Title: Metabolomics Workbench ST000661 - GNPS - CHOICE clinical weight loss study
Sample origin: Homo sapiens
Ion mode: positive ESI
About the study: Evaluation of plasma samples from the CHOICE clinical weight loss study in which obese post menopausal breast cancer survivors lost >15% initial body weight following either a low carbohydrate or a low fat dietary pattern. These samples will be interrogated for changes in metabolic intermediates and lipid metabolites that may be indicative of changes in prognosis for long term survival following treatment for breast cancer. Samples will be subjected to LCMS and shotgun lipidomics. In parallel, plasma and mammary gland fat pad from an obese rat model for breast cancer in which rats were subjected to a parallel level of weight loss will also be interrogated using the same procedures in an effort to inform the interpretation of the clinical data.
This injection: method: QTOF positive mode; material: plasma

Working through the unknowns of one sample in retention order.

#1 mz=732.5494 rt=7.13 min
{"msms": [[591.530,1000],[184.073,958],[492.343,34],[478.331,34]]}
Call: Tentative composition C40H79NO8P+. A better scan would help confirm this.

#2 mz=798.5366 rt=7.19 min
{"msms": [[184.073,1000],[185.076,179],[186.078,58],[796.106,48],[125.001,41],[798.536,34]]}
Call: Tentative composition C45H78NNaO7P+. Likely class: Glycerophospholipids. Another ion of the same compound would help confirm this.

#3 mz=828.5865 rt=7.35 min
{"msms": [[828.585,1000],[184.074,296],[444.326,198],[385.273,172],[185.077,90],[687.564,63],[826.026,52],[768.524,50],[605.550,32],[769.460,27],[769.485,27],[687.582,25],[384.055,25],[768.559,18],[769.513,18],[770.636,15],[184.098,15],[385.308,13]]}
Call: Tentative composition C49H83NO7P+.
Fragment ions: 184.074 C5H15NO4P+; 184.098 C9H14NO3+; 605.550 C39H73O4+; 687.582 C44H80O3P+; 769.513 C46H74O7P+ loss of C3H9N; 828.585 C49H83NO7P+ precursor

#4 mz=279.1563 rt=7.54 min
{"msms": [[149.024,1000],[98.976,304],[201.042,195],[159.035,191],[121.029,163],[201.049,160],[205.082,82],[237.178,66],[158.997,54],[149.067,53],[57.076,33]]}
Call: Probably not a sample metabolite as such: calcium adduct ion, CaC10H27N2O4+.

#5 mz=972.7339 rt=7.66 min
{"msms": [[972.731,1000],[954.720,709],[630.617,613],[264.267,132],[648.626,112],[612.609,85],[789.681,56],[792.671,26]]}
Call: Tentatively the lipid Hex2Cer 42:2;O2 (C54H101NO13, [M+H]+).
Fragment ions: 612.609 C42H78NO+; 630.617 C42H80NO2+; 648.626 C42H82NO3+; 789.681 C46H93O9+; 954.720 C54H100NO12+ loss of H2O; 972.731 C54H102NO13+ precursor

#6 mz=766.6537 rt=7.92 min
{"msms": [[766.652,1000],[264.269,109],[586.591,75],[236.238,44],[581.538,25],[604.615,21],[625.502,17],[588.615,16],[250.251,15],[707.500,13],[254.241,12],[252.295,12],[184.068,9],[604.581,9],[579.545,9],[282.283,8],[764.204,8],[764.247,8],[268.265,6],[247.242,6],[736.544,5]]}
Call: C46H88NO7+; most likely C46H89NO8 as [M+H-H2O]+. No structure assigned.
Fragment ions: 236.238 C16H30N+; 247.242 C18H31+; 264.269 C18H34N+; 586.591 C40H76NO+; 604.581 C43H74N+; 625.502 C37H69O7+; 766.652 C46H88NO7+ precursor

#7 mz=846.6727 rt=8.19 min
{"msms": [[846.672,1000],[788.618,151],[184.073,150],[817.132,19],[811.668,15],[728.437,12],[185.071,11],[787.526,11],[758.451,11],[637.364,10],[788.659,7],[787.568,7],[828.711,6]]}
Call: Tentative composition C49H94NNaO6P+. Another ion of the same compound would help confirm this.

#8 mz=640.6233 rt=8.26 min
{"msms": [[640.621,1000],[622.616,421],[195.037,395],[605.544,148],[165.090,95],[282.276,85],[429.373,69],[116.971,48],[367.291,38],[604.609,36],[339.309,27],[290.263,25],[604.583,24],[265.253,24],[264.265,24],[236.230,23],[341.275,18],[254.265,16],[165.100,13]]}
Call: Probably Cer 40:0;O3, C40H81NO4, as [M+H]+.

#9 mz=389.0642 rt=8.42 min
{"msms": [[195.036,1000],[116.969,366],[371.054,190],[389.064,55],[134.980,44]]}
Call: The ion at 195.036 would be the monomer if this is a proton-bound dimer. Precursor loses H2O to 371.054. Formula candidates: C19H13F3N2O2P+ (score 0.47, explains 95%). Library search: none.

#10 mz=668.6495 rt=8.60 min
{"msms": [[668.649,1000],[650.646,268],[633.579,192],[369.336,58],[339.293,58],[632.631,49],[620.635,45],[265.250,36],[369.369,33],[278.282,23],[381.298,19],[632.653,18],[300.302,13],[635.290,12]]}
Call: Likely inorganic or metal-containing ion.

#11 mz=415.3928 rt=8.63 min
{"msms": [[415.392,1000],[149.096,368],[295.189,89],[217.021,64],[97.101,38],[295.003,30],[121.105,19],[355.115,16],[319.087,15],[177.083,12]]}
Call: C29H51O+; most likely C29H50O as [M+H]+. No structure assigned. Likely class: Prenol lipids.
Possible structures for C29H50O [M+H]+ (probability): Cc1cc(C)c2c(c1C)OC(C)(CCCC(C)CCCC(C)CCCC(C)C)CC2 (0.22); Cc1cc(C)c2c(c1C)CCC(C)(CCCC(C)CCCC(C)CCCC(C)C)O2 (0.07); other (0.71)
Fragment ions: 97.101 C7H13+; 149.096 C10H13O+; 415.392 C29H51O+ precursor

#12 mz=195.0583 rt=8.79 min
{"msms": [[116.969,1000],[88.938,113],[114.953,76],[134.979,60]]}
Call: Likely inorganic or metal-containing ion.

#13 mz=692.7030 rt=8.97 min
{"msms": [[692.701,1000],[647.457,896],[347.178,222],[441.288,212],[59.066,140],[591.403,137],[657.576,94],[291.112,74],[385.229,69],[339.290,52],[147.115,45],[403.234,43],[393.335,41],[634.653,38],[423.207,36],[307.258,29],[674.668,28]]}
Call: Likely inorganic or metal-containing ion. A better scan would help confirm this.

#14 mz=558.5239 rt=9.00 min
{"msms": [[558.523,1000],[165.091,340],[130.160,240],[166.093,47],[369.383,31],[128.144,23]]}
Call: Formula candidates: C37H68NO2+ (score 0.80, explains 66%). Top candidate: [M+H]+ of C37H67NO2. Under C37H68NO2+: main product ions: 165.091 C10H13O2+, 130.160 C8H20N+. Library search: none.

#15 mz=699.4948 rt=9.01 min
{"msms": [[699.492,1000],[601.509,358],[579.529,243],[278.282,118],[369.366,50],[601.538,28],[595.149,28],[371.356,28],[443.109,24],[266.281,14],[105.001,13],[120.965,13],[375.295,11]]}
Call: Composition C37H73NaO8P+; not identified further. A better scan would help confirm this.
